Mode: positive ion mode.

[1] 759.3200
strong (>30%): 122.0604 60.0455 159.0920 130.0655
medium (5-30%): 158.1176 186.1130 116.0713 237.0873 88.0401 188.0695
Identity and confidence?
Low-mass fragments fit 159.0920 C10H11N2+, 130.0655 C9H8N+, 116.0713 C5H10NO2+, 88.0401 C3H6NO2+, 60.0455 C2H6NO+. Retention time: 52.6 min.

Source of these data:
Sample origin: Streptomyces coelicolor
Instrument: Diones UltiMate 3000
Preparation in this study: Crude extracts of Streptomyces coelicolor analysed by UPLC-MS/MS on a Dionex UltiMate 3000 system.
Data set: Streptomyces data August 2019
Keywords: Streptomyces
